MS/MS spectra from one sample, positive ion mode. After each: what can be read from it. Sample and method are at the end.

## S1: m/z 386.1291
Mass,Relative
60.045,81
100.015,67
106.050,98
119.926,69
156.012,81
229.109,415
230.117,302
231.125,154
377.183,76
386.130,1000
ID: Ion C18H20N5O3S+, likely [M+H]+ of C18H19N5O3S; structure open. Elutes at 5.2 min.
Peak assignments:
- 386.130: C18H20N5O3S+ precursor
- 231.125: C12H15N4O+ (loss of C6H5NO2S)
- 230.117: C12H14N4O+•
- 229.109: C12H13N4O+ (loss of C6H7NO2S)
- 156.012: C6H6NO2S+
- 106.050: C3H8NO3+
- 60.045: C2H6NO+
Ranked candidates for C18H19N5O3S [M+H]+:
- Nc1ccc(S(=O)(=O)Nc2nc3ccccc3nc2N2CCOCC2)cc1, p=26%
- other, p=74%

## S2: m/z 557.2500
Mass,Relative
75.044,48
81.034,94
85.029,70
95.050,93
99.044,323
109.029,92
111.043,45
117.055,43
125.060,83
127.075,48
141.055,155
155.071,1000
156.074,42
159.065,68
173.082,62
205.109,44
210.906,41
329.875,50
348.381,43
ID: By mass alone: 173.082 C8H13O4+, 159.065 C7H11O4+, 155.071 C8H11O3+, 141.055 C7H9O3+, 125.060 C7H9O2+, 109.029 C6H5O2+, 99.044 C5H7O2+, 95.050 C6H7O+, 85.029 C4H5O2+, 81.034 C5H5O+. Tentative formulas, best first: C29H37N2O9+ (score 0.47, explains 76%). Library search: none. Elutes at 5.2 min.

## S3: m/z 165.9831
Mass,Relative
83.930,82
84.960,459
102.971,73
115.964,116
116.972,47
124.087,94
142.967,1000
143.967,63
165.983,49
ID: Reads as inorganic or metal-containing ion. Elutes at 5.2 min.

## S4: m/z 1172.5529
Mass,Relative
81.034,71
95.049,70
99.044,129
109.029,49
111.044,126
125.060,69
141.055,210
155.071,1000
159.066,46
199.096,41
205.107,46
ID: By mass alone: 155.071 C8H11O3+, 141.055 C7H9O3+, 125.060 C7H9O2+, 111.044 C6H7O2+, 99.044 C5H7O2+, 95.049 C6H7O+, 81.034 C5H5O+. No confident formula. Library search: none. Elutes at 5.2 min.

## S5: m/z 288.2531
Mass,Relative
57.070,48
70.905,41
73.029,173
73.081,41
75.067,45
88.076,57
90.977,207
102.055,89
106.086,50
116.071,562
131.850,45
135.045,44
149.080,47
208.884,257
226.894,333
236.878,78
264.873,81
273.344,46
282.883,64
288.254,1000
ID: Ion formula C16H34NO3+; adduct and structure open. This scan alone may not settle the call. Elutes at 5.2 min.

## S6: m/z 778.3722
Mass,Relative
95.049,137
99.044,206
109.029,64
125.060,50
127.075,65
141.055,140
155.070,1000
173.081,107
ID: Tentative composition C32H60NO20+. Elutes at 5.2 min.
Peak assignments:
- 173.081: C8H13O4+
- 155.070: C8H11O3+
- 141.055: C7H9O3+
- 127.075: C7H11O2+
- 125.060: C7H9O2+
- 109.029: C6H5O2+
- 99.044: C5H7O2+
- 95.049: C6H7O+

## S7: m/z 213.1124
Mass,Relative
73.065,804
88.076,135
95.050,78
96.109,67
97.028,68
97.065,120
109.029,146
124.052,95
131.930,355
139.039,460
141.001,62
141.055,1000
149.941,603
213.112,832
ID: Ion C11H17O4+, likely [M+H]+ of C11H16O4; structure open. This scan alone may not settle the call. Elutes at 5.2 min.
Peak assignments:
- 213.112: C11H17O4+ precursor
- 141.055: C7H9O3+ (loss of C4H8O)
- 139.039: C7H7O3+ (loss of C4H10O)
- 109.029: C6H5O2+ (loss of C5H12O2)
- 97.065: C6H9O+ (loss of C5H8O3)
- 97.028: C5H5O2+ (loss of C6H12O2)
- 95.050: C6H7O+ (loss of C5H10O3)
- 73.065: C4H9O+ (loss of C7H8O3)

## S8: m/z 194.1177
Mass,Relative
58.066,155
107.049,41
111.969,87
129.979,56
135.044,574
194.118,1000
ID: [M]+ of C11H16NO2; best candidate, uncertain: (4-carboxyphenyl)methyl-trimethylazanium, C[N+](C)(C)Cc1ccc(C(=O)O)cc1. Elutes at 5.2 min.
Peak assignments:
- 194.118: C11H16NO2+ precursor
- 135.044: C8H7O2+ (loss of C3H9N)
- 107.049: C7H7O+ (loss of C4H9NO)
- 58.066: C3H8N+ (loss of C8H8O2)
Ranked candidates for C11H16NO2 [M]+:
- (4-carboxyphenyl)methyl-trimethylazanium, C[N+](C)(C)Cc1ccc(C(=O)O)cc1, p=57%
- (3-carboxyphenyl)methyl-trimethylazanium, C[N+](C)(C)Cc1cccc(C(=O)O)c1, p=6%
- other, p=37%

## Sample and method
Species: Homo sapiens
Instrument: Q Exactive
Study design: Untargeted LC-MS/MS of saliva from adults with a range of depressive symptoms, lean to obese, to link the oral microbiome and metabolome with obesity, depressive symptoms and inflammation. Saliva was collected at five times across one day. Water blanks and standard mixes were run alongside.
Time: waking
Material: saliva
Extract: 80% methanol
Dataset: SEED - Saliva Dataset
MassIVE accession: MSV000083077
